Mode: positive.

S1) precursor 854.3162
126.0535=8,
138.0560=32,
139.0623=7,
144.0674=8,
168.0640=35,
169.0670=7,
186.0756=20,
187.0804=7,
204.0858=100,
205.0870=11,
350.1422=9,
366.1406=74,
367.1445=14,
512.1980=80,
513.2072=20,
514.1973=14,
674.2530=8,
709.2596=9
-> C32H56NO25+; most likely C32H55NO25 as [M+H]+. No structure assigned. (p = 0.92). RT 32 s.
Ranked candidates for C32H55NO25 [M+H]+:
0.05 CC(=O)NC1C(OC2C(O)C(CO)OC(OC3C(CO)OC(O)C(O)C3O)C2O)OC(CO)C(OC2OC(C)C(O)C(O)C2O)C1OC1OC(CO)C(O)C(O)C1O
0.05 Glycan LNFP III, CC(=O)NC1C(OC2C(O)C(CO)OC(OC3C(CO)OC(O)C(O)C3O)C2O)OC(CO)C(OC2OC(CO)C(O)C(O)C2O)C1OC1OC(C)C(O)C(O)C1O
0.04 CC(=O)NC1C(OC2C(CO)OC(OC3C(CO)OC(O)C(O)C3O)C(O)C2O)OC(CO)C(OC2OC(CO)C(O)C(O)C2O)C1OC1OC(C)C(O)C(O)C1O
0.04 Lacto-N-fucopentaose-2, CC(=O)NC1C(OC2C(O)C(CO)OC(OC(C(O)CO)C(O)C(O)C=O)C2O)OC(CO)C(OC2OC(C)C(O)C(O)C2O)C1OC1OC(CO)C(O)C(O)C1O
0.82 not listed
Peak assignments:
709.2596 = C23H49O24+
674.2530 = C26H44NO19+
514.1973 = C16H36NO17+
513.2072 = C20H35NO14+•
512.1980 = C20H34NO14+
366.1406 = C14H24NO10+
350.1422 = C14H24NO9+
204.0858 = C8H14NO5+
186.0756 = C8H12NO4+

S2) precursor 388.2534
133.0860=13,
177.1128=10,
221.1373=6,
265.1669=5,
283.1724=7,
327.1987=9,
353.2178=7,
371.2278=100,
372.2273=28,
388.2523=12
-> [M+NH4]+ of C16H34O9, probably Octaethylene glycol, OCCOCCOCCOCCOCCOCCOCCOCCO. (p = 0.89). RT 251 s.
Ranked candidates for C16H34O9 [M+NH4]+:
0.89 Octaethylene glycol, OCCOCCOCCOCCOCCOCCOCCOCCO
0.11 not listed
Peak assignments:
388.2523 = C16H38NO9+ precursor
371.2278 = C16H35O9+ (loss of NH3)
353.2178 = C16H33O8+ (loss of H2O + NH3)
177.1128 = C8H17O4+
133.0860 = C6H13O3+

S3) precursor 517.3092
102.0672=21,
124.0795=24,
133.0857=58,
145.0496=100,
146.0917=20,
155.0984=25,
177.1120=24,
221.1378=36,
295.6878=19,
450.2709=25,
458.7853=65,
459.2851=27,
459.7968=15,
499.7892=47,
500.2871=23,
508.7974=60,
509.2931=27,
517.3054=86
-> Small ions: 146.0917 C5H12N3O2+. No confident formula. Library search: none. RT 317 s.

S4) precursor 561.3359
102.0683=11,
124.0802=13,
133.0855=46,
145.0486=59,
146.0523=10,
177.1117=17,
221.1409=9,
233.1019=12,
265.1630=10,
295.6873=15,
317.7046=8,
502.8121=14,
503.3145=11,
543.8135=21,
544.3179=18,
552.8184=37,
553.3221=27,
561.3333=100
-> No confident formula. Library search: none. RT 321 s.

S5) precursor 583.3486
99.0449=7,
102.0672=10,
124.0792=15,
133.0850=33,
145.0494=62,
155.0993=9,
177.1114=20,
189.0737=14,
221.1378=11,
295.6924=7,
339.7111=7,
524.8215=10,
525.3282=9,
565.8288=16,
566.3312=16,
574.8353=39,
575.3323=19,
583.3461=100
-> Small ions: 99.0449 C5H7O2+. No confident formula. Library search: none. RT 322 s.

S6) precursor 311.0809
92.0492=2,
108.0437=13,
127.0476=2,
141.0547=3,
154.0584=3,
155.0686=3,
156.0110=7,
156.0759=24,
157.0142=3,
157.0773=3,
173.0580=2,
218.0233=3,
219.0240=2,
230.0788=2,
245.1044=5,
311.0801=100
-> [M+H]+ of C12H14N4O4S, probably Sulfadimethoxine, COc1cc(NS(=O)(=O)c2ccc(N)cc2)nc(OC)n1. (p = 0.78). RT 322 s.
Ranked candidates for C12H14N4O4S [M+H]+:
0.78 Sulfadimethoxine, COc1cc(NS(=O)(=O)c2ccc(N)cc2)nc(OC)n1
0.09 sulphamoprine, COc1cc(OC)nc(NS(=O)(=O)c2ccc(N)cc2)n1
0.05 Sulfadoxine, COc1ncnc(NS(=O)(=O)c2ccc(N)cc2)c1OC
0.08 not listed
Peak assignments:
311.0801 = C12H15N4O4S+ precursor
245.1044 = C12H13N4O2+ (loss of H2O2S)
218.0233 = C6H8N3O4S+ (loss of C6H7N)
156.0759 = C6H10N3O2+
156.0110 = C6H6NO2S+
155.0686 = C6H9N3O2+•
141.0547 = C7H9O3+
108.0437 = C6H6NO+
92.0492 = C6H6N+

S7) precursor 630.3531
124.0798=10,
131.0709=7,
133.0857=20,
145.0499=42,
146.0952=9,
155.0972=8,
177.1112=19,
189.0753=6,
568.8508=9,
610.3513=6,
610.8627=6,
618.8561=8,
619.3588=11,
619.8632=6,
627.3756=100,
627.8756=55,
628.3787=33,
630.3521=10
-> Small ions: 131.0709 C6H11O3+. No confident formula. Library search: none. RT 327 s.

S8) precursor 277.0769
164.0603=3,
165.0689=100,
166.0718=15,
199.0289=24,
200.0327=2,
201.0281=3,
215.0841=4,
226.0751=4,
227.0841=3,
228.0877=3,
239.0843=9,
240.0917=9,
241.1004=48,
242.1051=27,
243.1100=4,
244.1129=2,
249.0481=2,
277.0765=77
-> Neutral losses: HCl to 241.1004, C6H6 to 199.0289. Tentative formulas, best first: C11H18ClN2O2S+ (score 0.16, explains 52%); C19H14Cl+ (score 0.10, explains 43%). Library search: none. RT 380 s.

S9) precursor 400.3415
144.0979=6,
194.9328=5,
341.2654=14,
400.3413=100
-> Ion formula C23H46NO4+; adduct and structure open. RT 520 s.

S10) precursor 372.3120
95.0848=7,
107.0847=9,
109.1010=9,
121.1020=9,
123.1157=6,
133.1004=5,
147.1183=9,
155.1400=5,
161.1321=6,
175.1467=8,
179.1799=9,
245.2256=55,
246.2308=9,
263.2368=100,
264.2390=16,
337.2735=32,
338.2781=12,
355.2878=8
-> C21H42NO4+; most likely C21H38O4 as [M+NH4]+. No structure assigned. (p = 0.95). RT 575 s.
Peak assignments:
337.2735 = C21H37O3+ (loss of H2O + NH3)
263.2368 = C18H31O+
245.2256 = C18H29+
179.1799 = C13H23+
161.1321 = C12H17+
133.1004 = C10H13+
123.1157 = C9H15+
121.1020 = C9H13+
109.1010 = C8H13+
107.0847 = C8H11+
95.0848 = C7H11+

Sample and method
Sample origin: Homo sapiens
Acquired on: maXis
Study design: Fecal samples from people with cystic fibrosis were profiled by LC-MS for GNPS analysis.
Sample metadata: material: feces; clinical group: cystic fibrosis
Study: CF Fecal study
Tags: cystic fibrosis, fecal
